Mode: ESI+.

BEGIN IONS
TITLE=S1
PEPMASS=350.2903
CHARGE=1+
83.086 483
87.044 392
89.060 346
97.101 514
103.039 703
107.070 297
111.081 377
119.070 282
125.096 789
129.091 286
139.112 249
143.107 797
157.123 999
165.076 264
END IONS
Fragment formulas: 157.123 C9H17O2+, 143.107 C8H15O2+, 125.096 C8H13O+, 103.039 C4H7O3+. Tentative composition C18H40NO5+. Estimated probability 0.56. It comes off at 10.6 min.

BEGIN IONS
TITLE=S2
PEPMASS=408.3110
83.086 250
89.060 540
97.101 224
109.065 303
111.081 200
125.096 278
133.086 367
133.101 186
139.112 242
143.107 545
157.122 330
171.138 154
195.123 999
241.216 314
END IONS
Main product ions: 241.216 C15H29O2+, 157.122 C9H17O2+, 143.107 C8H15O2+, 125.096 C8H13O+, 109.065 C7H9O+, 83.086 C6H11+. Tentative composition C24H42NO4+. Estimated probability 0.85. It comes off at 10.7 min.

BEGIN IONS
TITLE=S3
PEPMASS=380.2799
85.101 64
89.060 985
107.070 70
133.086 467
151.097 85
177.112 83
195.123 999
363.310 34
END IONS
Peaks explained: 151.097 C6H15O4+, 107.070 C4H11O3+. Tentative composition C22H38NO4+. Estimated probability 0.67. It comes off at 10.7 min.

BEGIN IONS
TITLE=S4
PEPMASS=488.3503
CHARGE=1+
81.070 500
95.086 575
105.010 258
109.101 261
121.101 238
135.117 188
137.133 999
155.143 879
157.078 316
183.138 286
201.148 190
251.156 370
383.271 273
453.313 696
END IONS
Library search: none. Formula candidates: C27H51ClNO4+ (96% of fragment height). Neutral losses: H2O + NH3 to 453.313. Fragments with one fitting formula: 155.143 C10H19O+, 137.133 C10H17+, 135.117 C10H15+, 121.101 C9H13+, 109.101 C8H13+, 95.086 C7H11+, 81.070 C6H9+. It comes off at 10.7 min.

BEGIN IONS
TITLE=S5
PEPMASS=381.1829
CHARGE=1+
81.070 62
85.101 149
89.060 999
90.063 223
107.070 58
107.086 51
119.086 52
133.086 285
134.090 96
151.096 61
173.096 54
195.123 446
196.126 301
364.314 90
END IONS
Tentative composition C22H30KO3+. This ion alone may not settle the call. Estimated probability 0.58. It comes off at 10.7 min.

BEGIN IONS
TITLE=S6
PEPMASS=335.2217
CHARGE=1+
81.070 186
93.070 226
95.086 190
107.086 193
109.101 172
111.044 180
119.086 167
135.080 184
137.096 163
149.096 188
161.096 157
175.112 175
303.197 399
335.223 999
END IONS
Main product ions: 149.096 C10H13O+, 107.086 C8H11+, 95.086 C7H11+, 93.070 C7H9+. The ion is C20H31O4+. Estimated probability 1.00. It comes off at 10.7 min.

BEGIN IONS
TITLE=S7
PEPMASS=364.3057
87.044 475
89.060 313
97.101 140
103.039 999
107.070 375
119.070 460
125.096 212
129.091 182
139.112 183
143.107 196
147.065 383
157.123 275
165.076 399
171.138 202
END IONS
Likely formula C19H38O5 ([M+NH4]+, ion C19H42NO5+). This scan alone may not settle the call. Estimated probability 0.87. It comes off at 10.8 min.
Ranked candidates for C19H38O5 [M+NH4]+: methyl 2-[2-(2-dodecoxyethoxy)ethoxy]acetate, CCCCCCCCCCCCOCCOCCOCC(=O)OC (0.44); other (0.56)

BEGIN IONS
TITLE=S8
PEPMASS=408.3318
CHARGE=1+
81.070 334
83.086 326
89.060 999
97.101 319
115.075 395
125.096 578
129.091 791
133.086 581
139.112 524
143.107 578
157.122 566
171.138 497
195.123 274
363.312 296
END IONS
Likely formula C21H42O6 ([M+NH4]+, ion C21H46NO6+). This scan alone may not settle the call. Estimated probability 0.72. It comes off at 10.8 min.
Ranked candidates for C21H42O6 [M+NH4]+: tridecyl 2-[2-[2-(2-hydroxyethoxy)ethoxy]ethoxy]acetate, CCCCCCCCCCCCCOC(=O)COCCOCCOCCO (0.07); 2-[2-[2-(2-tridecoxyethoxy)ethoxy]ethoxy]acetic acid, CCCCCCCCCCCCCOCCOCCOCCOCC(=O)O (0.07); other (0.86)

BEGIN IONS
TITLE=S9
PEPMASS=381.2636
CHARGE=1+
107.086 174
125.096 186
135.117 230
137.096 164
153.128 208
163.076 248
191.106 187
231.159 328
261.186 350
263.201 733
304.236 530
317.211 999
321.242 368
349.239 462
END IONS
Tentative composition C22H37O5+. This scan alone may not settle the call. Estimated probability 0.82. It comes off at 10.9 min.

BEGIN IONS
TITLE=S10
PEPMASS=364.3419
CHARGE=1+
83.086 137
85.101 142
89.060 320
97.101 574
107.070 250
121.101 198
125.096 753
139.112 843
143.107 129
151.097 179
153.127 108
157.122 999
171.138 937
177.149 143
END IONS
Tentative composition C20H46NO4+. This scan alone may not settle the call. Estimated probability 0.73. It comes off at 10.7 min.

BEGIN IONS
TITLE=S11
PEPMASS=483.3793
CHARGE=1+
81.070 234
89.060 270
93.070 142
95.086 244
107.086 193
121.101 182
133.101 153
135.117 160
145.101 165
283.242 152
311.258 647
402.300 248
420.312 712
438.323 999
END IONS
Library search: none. No formula scored well. Neutral losses: C2H7N to 438.323. Fragments with one fitting formula: 145.101 C11H13+, 135.117 C10H15+, 133.101 C10H13+, 121.101 C9H13+, 107.086 C8H11+, 95.086 C7H11+, 89.060 C4H9O2+, 81.070 C6H9+. It comes off at 10.7 min.

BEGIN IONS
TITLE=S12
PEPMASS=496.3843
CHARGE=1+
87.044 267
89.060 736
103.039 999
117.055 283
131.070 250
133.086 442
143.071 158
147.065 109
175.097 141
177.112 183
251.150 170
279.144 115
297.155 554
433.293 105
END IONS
Assigned ions: 103.039 C4H7O3+, 89.060 C4H9O2+. Likely formula C25H50O8 ([M+NH4]+, ion C25H54NO8+). Estimated probability 0.90. It comes off at 10.8 min.

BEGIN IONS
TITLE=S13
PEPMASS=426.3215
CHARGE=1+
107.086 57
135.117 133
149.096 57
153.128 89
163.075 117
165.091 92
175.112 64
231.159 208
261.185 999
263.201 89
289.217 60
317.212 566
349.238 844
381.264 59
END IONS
Main product ions: 349.238 C21H33O4+, 231.159 C12H23O4+. Tentative composition C24H44NO5+. It comes off at 10.9 min.

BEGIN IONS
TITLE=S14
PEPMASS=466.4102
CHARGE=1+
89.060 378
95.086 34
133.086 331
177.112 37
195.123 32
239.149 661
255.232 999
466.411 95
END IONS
Fragment formulas: 255.232 C16H31O2+, 239.149 C10H23O6+. Likely formula C25H52O6 ([M+NH4]+, ion C25H56NO6+). Estimated probability 0.76. It comes off at 10.9 min.
Ranked candidates for C25H52O6 [M+NH4]+: CCCCCCCCCCCCCCCOCCOCCOCCOCCOCCO (0.46); other (0.54)

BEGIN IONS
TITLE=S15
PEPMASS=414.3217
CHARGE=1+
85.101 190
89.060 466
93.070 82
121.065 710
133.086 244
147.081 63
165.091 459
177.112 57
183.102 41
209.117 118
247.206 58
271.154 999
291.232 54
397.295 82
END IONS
Fragments: 271.154 C14H23O5+, 209.117 C12H17O3+, 165.091 C10H13O2+, 121.065 C8H9O+, 93.070 C7H9+, 85.101 C6H13+. Likely formula C23H40O5 ([M+NH4]+, ion C23H44NO5+). Estimated probability 1.00. It comes off at 10.6 min.
Ranked candidates for C23H40O5 [M+NH4]+: CCCCCCC(C)(C)c1ccc(OCCOCCOCCOCCO)cc1 (0.30); other (0.70)

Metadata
Source given for the study: Ocean Environmental Samples
Acquired on: Q Exactive
This injection: method: Q Exactive
Project: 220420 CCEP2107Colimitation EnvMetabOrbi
Keywords: Ocean
Repository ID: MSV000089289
